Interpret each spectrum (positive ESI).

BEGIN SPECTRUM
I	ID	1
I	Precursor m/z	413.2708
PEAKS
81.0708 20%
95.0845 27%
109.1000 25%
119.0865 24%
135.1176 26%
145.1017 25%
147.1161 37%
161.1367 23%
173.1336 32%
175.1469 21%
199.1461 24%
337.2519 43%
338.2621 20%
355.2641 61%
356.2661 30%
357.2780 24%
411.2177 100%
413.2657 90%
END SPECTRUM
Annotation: C24H38NaO4+; most likely C24H38O4 as [M+Na]+. No structure assigned. A better scan would help confirm this. RT 5.6 min.
Structure candidates for C24H38O4 [M+Na]+, most likely first: 12-Ketolithocholic acid, CC(CCC(=O)O)C1CCC2C3CCC4CC(O)CCC4(C)C3CC(=O)C12C (0.15); Apocholic acid, CC(CCC(=O)O)C1CCC2=C3CCC4CC(O)CCC4(C)C3CC(O)C21C (0.05); CC(CCC(=O)O)C1CCC2C3CC(=O)C4CC(O)CCC4(C)C3CCC12C (0.03); 3beta,12alpha-Dihydroxychol-5-en-24-oic Acid, CC(CCC(=O)O)C1CCC2C3CC=C4CC(O)CCC4(C)C3CC(O)C12C (0.03); not listed (0.74)
Assigned peaks: 81.0708: C6H9+; 119.0865: C9H11+; 135.1176: C10H15+; 145.1017: C11H13+; 147.1161: C11H15+; 355.2641: C24H35O2+ (H3NaO2 lost); 413.2657: C24H38NaO4+ (precursor)

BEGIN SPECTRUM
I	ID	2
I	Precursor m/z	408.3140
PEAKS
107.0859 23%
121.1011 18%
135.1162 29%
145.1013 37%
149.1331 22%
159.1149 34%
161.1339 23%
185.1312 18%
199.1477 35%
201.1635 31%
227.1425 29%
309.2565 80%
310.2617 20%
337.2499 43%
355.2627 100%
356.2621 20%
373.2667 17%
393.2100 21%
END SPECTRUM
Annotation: Tentatively 12-Ketolithocholic acid, CC(CCC(=O)O)C1CCC2C3CCC4CC(O)CCC4(C)C3CC(=O)C12C (C24H38O4, [M+NH4]+). Class: Steroids and steroid derivatives. A better scan would help confirm this. RT 5.7 min.
Structure candidates for C24H38O4 [M+NH4]+, most likely first: 12-Ketolithocholic acid, CC(CCC(=O)O)C1CCC2C3CCC4CC(O)CCC4(C)C3CC(=O)C12C (0.51); 7beta-Hydroxy-12-oxo-5beta-cholan-24-oic Acid, CC(CCC(=O)O)C1CCC2C3C(O)CC4CCCCC4(C)C3CC(=O)C12C (0.05); 7alpha-hydroxy-3-oxo-5beta-cholan-24-oate, CC(CCC(=O)O)C1CCC2C3C(O)CC4CC(=O)CCC4(C)C3CCC12C (0.04); not listed (0.40)
Assigned peaks: 107.0859: C8H11+; 121.1011: C9H13+; 135.1162: C10H15+; 145.1013: C11H13+; 149.1331: C11H17+; 159.1149: C12H15+; 185.1312: C14H17+; 199.1477: C15H19+; 201.1635: C15H21+; 309.2565: C23H33+ (CH9NO4 lost); 337.2499: C24H33O+ (H9NO3 lost); 355.2627: C24H35O2+ (2 H2O + NH3 lost)

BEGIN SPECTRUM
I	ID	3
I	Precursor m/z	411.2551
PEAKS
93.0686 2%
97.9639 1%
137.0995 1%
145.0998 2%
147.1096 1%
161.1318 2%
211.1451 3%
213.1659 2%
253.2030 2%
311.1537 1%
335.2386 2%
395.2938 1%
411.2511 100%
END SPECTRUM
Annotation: Best ion formula, uncertain: C24H36NaO4+. A better scan would help confirm this. RT 5.8 min.

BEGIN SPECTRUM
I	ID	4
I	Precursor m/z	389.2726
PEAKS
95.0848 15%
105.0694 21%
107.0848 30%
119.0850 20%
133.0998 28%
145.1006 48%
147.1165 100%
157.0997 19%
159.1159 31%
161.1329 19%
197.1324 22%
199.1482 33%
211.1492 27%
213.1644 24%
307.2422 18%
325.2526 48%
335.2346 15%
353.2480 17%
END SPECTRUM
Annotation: Tentatively 3,12-Diketocholanic acid, CC(CCC(=O)O)C1CCC2C3CCC4CC(=O)CCC4(C)C3CC(=O)C12C (C24H36O4, [M+H]+). Class: Steroids and steroid derivatives. RT 5.8 min.
Structure candidates for C24H36O4 [M+H]+, most likely first: 3,12-Diketocholanic acid, CC(CCC(=O)O)C1CCC2C3CCC4CC(=O)CCC4(C)C3CC(=O)C12C (0.67); 7,12-Dioxo-5beta-cholan-24-oic acid, CC(CCC(=O)O)C1CCC2C3C(=O)CC4CCCCC4(C)C3CC(=O)C12C (0.03); not listed (0.30)
Assigned peaks: 95.0848: C7H11+; 105.0694: C8H9+; 107.0848: C8H11+; 119.0850: C9H11+; 133.0998: C10H13+; 145.1006: C11H13+; 147.1165: C11H15+; 157.0997: C12H13+; 159.1159: C12H15+; 161.1329: C12H17+; 197.1324: C15H17+ (C9H20O4 lost); 199.1482: C15H19+ (C9H18O4 lost); 211.1492: C16H19+ (C8H18O4 lost); 213.1644: C16H21+ (C8H16O4 lost); 307.2422: C23H31+ (CH6O4 lost); 325.2526: C23H33O+ (CH2O2 + H2O lost); 335.2346: C24H31O+ (3 H2O lost); 353.2480: C24H33O2+ (2 H2O lost)

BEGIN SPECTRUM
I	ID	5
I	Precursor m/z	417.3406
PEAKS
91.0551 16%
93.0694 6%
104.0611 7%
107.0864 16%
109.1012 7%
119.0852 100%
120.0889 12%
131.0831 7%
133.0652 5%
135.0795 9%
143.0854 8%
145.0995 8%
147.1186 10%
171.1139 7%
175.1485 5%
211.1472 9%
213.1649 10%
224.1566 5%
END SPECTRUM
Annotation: Best ion formula, uncertain: C27H45O3+. A better scan would help confirm this. RT 5.8 min.
Structure candidates for C27H44O3 [M+H]+, most likely first: Secalciferol, C=C1CCC(O)CC1=CC=C1CCCC2(C)C1CCC2C(C)CCC(O)C(C)(C)O (0.29); Tigogenin, CC1CCC2(OC1)OC1CC3C4CCC5CC(O)CCC5(C)C4CCC3(C)C1C2C (0.12); CC1=C(CCC(C)CO)OC2CC3C4CCC5CC(O)CCC5(C)C4CCC3(C)C12 (0.12); CC1COC(C2OC3CC4C5CCC6CC(O)CCC6(C)C5CCC4(C)C3C2C)C1 (0.04); not listed (0.43)
Assigned peaks: 91.0551: C7H7+; 93.0694: C7H9+; 107.0864: C8H11+; 109.1012: C8H13+; 119.0852: C9H11+; 131.0831: C10H11+; 133.0652: C9H9O+; 135.0795: C9H11O+; 143.0854: C11H11+; 145.0995: C11H13+; 171.1139: C13H15+; 175.1485: C13H19+; 211.1472: C16H19+; 213.1649: C16H21+

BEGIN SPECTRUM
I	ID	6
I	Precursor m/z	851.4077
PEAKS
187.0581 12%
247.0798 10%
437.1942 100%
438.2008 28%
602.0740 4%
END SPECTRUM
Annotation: Best ion formula, uncertain: C48H60NaO12+. A better scan would help confirm this. RT 5.8 min.
Structure candidates for C24H30O6 [2M+Na]+, most likely first: Eplerenone, COC(=O)C1CC2=CC(=O)CCC2(C)C23OC2CC2(C)C(CCC24CCC(=O)O4)C13 (0.30); not listed (0.70)

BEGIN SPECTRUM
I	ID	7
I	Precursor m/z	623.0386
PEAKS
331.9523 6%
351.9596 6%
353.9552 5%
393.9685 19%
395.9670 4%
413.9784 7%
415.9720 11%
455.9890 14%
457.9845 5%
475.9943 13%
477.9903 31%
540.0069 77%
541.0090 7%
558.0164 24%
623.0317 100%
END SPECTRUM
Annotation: Likely inorganic or metal-containing ion. A better scan would help confirm this. RT 5.9 min.

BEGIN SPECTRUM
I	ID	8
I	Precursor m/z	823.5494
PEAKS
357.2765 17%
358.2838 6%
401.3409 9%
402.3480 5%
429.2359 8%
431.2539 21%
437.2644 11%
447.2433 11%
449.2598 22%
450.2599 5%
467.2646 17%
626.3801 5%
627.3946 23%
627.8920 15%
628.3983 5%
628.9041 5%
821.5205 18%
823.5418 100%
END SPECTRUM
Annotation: Best ion formula, uncertain: C48H80KO8+. Another ion of the same compound would help confirm this. RT 6.0 min.
Assigned peaks: 357.2765: C24H37O2+; 401.3409: C27H45O2+; 467.2646: C25H39O8+; 627.3946: C36H60KO6+ (C12H20O2 lost); 823.5418: C48H80KO8+ (precursor)

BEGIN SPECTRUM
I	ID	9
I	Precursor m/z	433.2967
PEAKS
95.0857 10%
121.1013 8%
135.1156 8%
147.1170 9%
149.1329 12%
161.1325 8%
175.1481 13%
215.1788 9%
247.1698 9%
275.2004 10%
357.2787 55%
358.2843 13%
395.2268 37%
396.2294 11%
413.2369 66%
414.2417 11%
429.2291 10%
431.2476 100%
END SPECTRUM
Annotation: Best ion formula, uncertain: C24H42NaO5+. Another ion of the same compound would help confirm this. Much of the strong signal is not assigned to this ion. RT 6.0 min.

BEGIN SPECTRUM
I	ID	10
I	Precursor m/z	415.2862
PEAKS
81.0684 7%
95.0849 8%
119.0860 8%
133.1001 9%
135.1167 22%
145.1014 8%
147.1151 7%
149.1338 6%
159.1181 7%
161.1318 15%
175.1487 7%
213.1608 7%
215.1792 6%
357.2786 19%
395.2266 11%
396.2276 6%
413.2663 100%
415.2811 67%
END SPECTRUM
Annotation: Composition C24H40NaO4+; not identified further. RT 6.0 min.

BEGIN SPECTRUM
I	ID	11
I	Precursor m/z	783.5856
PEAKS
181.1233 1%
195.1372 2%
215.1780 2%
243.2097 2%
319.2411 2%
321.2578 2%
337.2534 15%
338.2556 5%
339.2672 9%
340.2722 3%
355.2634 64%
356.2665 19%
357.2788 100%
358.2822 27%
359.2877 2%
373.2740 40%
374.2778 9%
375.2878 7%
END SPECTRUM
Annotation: Tentatively CC(CCC(=O)O)C1CCC2C3C(O)CC4CC(OC(=O)CCC(C)C5CCC6C7C(O)CC8CC(O)CCC8(C)C7CC(O)C56C)CCC4(C)C3CCC12C or a related isomer (C48H78O8, [M+H]+). RT 6.0 min.
Structure candidates for C48H78O8 [M+H]+, most likely first: CC(CCC(=O)O)C1CCC2C3C(O)CC4CC(OC(=O)CCC(C)C5CCC6C7C(O)CC8CC(O)CCC8(C)C7CC(O)C56C)CCC4(C)C3CCC12C (0.38); CC(CCC(=O)OC1CCC2(C)C(C1)CC(O)C1C2CC(O)C2(C)C(C(C)CCC(=O)O)CCC12)C1CCC2C3CCC4CC(O)CCC4(C)C3CC(O)C12C (0.10); CC(CCC(=O)OC1CCC2(C)C(C1)CC(O)C1C2CC(O)C2(C)C(C(C)CCC(=O)O)CCC12)C1CCC2C3C(O)CC4CC(O)CCC4(C)C3CCC12C (0.07); not listed (0.45)
Assigned peaks: 339.2672: C24H35O+; 355.2634: C24H35O2+; 357.2788: C24H37O2+; 373.2740: C24H37O3+; 375.2878: C24H39O3+

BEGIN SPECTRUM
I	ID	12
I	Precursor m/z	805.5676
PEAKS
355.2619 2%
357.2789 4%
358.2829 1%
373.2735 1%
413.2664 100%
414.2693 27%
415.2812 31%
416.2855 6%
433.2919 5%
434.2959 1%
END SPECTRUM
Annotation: C48H78NaO8+; most likely C48H78O8 as [M+Na]+. No structure assigned. Another ion of the same compound would help confirm this. RT 6.0 min.

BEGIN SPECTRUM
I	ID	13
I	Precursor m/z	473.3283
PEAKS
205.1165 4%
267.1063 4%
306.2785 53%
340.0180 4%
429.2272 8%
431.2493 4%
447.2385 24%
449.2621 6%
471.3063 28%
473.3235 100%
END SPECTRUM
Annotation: Best ion formula, uncertain: C27H46NaO5+. A better scan would help confirm this. RT 6.1 min.

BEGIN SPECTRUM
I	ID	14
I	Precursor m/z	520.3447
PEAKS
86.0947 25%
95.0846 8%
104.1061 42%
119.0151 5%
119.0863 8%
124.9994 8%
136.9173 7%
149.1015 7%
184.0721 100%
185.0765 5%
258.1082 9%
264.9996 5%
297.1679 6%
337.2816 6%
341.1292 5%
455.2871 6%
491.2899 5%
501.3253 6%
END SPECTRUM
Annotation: Likely the lipid LPC 18:2 (C26H50NO7P, [M+H]+). RT 6.3 min.
Assigned peaks: 86.0947: C5H12N+; 95.0846: C7H11+; 104.1061: C5H14NO+; 119.0863: C9H11+; 124.9994: C2H6O4P+; 184.0721: C5H15NO4P+; 337.2816: C18H42O3P+ (C8H9NO4 lost); 455.2871: C25H44O5P+ (CH7NO2 lost)

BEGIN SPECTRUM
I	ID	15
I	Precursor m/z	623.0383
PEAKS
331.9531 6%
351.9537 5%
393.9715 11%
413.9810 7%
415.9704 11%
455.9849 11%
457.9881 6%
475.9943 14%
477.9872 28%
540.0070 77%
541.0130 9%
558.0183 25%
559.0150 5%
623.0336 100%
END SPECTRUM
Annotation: Likely inorganic or metal-containing ion. A better scan would help confirm this. RT 6.4 min.

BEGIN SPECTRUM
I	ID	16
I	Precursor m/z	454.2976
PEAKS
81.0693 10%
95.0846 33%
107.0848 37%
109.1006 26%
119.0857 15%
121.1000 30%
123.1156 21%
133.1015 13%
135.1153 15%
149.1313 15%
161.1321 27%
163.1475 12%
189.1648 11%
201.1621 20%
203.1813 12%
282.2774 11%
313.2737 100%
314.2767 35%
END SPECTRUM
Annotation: Tentatively the lipid LPE 16:0 (C21H44NO7P, [M+H]+). A better scan would help confirm this. RT 6.4 min.
Assigned peaks: 81.0693: C6H9+; 95.0846: C7H11+; 107.0848: C8H11+; 109.1006: C8H13+; 119.0857: C9H11+; 121.1000: C9H13+; 123.1156: C9H15+; 133.1015: C10H13+; 135.1153: C10H15+; 149.1313: C11H17+; 161.1321: C12H17+; 163.1475: C12H19+; 189.1648: C14H21+; 201.1621: C15H21+; 282.2774: C18H36NO+ (C3H9O6P lost); 313.2737: C19H37O3+ (C2H8NO4P lost)

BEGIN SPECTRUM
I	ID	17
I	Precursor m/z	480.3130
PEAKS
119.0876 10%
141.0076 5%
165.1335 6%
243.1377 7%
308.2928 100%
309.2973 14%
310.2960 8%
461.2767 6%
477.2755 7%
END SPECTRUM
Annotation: C23H47NO7P+; most likely C23H46NO7P as [M+H]+. No structure assigned. Class: Glycerophospholipids. RT 6.5 min.
Structure candidates for C23H46NO7P [M+H]+, most likely first: GP-NAE 18:1, CCCCCCCCC=CCCCCCCCC(=O)NCCOP(=O)(O)OCC(O)CO (0.49); CCCCCCCCC=CCCCCCCCC(=O)C(CN)OP(=O)(O)OCC(O)CO (0.03); not listed (0.48)
Assigned peaks: 243.1377: C16H19O2+; 308.2928: C20H38NO+ (C3H9O6P lost)

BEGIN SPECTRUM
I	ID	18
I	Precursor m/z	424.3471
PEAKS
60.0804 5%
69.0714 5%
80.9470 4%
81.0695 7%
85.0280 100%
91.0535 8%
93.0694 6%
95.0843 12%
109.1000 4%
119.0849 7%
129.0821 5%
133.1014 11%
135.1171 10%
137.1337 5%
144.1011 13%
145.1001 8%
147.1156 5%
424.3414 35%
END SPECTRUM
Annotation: Best ion formula, uncertain: C25H46NO4+. Class: Fatty Acyls. A better scan would help confirm this. RT 6.6 min.
Assigned peaks: 60.0804: C3H10N+; 69.0714: C5H9+; 81.0695: C6H9+; 85.0280: C4H5O2+; 91.0535: C7H7+; 93.0694: C7H9+; 95.0843: C7H11+; 109.1000: C8H13+; 119.0849: C9H11+; 133.1014: C10H13+; 135.1171: C10H15+; 137.1337: C10H17+; 144.1011: C7H14NO2+; 145.1001: C11H13+; 147.1156: C11H15+; 424.3414: C25H46NO4+ (precursor)

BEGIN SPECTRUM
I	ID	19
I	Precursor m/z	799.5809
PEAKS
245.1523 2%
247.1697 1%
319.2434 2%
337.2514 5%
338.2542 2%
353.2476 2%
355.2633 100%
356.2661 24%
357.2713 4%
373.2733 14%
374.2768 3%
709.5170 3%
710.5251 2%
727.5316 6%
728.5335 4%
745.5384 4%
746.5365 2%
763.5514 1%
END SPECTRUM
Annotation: Tentatively CC(CCC(=O)OC1CCC2(C)C(C1)CC(O)C1C2CC(O)C2(C)C(C(C)CCC(=O)O)CCC12)C1CCC2C3C(O)CC4CC(O)CCC4(C)C3CC(O)C12C or a related isomer (C48H78O9, [M+H]+). RT 6.8 min.
Structure candidates for C48H78O9 [M+H]+, most likely first: CC(CCC(=O)OC1CCC2(C)C(C1)CC(O)C1C2CC(O)C2(C)C(C(C)CCC(=O)O)CCC12)C1CCC2C3C(O)CC4CC(O)CCC4(C)C3CC(O)C12C (0.38); CC(CCC(=O)OC(=O)CCC(C)C1CCC2C3C(O)CC4CC(O)CCC4(C)C3CC(O)C12C)C1CCC2C3C(O)CC4CC(O)CCC4(C)C3CC(O)C12C (0.32); not listed (0.30)
Assigned peaks: 337.2514: C24H33O+; 355.2633: C24H35O2+; 373.2733: C24H37O3+; 727.5316: C48H71O5+ (H8O4 lost); 745.5384: C48H73O6+ (3 H2O lost)

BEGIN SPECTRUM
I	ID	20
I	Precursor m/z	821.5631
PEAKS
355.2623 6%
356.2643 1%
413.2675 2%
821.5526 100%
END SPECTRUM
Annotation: C48H78NaO9+; most likely C48H78O9 as [M+Na]+. No structure assigned. Another ion of the same compound would help confirm this. RT 6.8 min.

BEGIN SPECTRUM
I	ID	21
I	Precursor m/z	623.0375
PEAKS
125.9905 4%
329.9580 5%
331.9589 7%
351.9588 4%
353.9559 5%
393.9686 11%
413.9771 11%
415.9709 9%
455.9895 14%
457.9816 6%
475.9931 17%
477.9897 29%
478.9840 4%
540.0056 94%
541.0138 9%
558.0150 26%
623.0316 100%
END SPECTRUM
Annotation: Likely inorganic or metal-containing ion. A better scan would help confirm this. RT 6.9 min.

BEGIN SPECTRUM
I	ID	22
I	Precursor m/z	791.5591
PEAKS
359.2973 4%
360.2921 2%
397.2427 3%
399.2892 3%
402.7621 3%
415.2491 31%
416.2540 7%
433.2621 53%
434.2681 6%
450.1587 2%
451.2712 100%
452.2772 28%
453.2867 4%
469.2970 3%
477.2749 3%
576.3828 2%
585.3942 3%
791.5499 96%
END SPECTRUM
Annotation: Best ion formula, uncertain: C48H80KO6+. Another ion of the same compound would help confirm this. RT 6.9 min.

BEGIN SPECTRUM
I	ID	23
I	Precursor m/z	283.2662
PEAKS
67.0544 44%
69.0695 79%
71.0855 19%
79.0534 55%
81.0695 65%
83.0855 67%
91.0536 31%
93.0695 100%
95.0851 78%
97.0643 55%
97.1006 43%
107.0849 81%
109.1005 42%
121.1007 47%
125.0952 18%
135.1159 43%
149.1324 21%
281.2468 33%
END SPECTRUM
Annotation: Tentatively the lipid FA 18:1 (C18H34O2, [M+H]+). A better scan would help confirm this. RT 7.2 min.
Assigned peaks: 67.0544: C5H7+; 69.0695: C5H9+; 71.0855: C5H11+; 79.0534: C6H7+; 81.0695: C6H9+; 83.0855: C6H11+; 91.0536: C7H7+ (C11H28O2 lost); 93.0695: C7H9+ (C11H26O2 lost); 95.0851: C7H11+ (C11H24O2 lost); 97.0643: C6H9O+ (C12H26O lost); 97.1006: C7H13+ (C11H22O2 lost); 107.0849: C8H11+ (C10H24O2 lost); 109.1005: C8H13+ (C10H22O2 lost); 121.1007: C9H13+ (C9H22O2 lost); 125.0952: C8H13O+ (C10H22O lost); 135.1159: C10H15+ (C8H20O2 lost); 149.1324: C11H17+ (C7H18O2 lost)

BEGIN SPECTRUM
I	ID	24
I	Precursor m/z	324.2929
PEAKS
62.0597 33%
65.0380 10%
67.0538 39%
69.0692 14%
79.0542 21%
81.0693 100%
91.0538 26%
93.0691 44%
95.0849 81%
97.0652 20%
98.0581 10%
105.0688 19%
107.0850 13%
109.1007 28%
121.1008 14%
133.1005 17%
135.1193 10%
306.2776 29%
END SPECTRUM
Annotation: Best ion formula, uncertain: C20H38NO2+. A better scan would help confirm this. RT 7.2 min.
Assigned peaks: 65.0380: C5H5+; 67.0538: C5H7+; 69.0692: C5H9+; 79.0542: C6H7+; 81.0693: C6H9+; 91.0538: C7H7+; 93.0691: C7H9+; 95.0849: C7H11+; 97.0652: C6H9O+; 105.0688: C8H9+; 107.0850: C8H11+; 109.1007: C8H13+; 121.1008: C9H13+; 133.1005: C10H13+ (C10H25NO2 lost); 306.2776: C20H36NO+ (H2O lost)

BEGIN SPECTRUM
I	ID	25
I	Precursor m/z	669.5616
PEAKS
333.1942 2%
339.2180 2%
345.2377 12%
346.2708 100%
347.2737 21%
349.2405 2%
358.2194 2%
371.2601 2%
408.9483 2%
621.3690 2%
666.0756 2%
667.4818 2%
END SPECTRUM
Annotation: Best ion formula, uncertain: C40H74N2NaO4+. A better scan would help confirm this. RT 7.2 min.

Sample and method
Species: Homo sapiens
Instrument: maXis
Preparation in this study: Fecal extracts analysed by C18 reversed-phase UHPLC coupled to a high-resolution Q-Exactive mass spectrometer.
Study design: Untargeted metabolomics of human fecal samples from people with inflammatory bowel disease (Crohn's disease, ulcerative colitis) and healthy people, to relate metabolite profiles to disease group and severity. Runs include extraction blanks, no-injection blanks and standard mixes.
Material: feces
Clinical group: Crohn's disease
Data set: IBD Severity Part 2 Human Samples
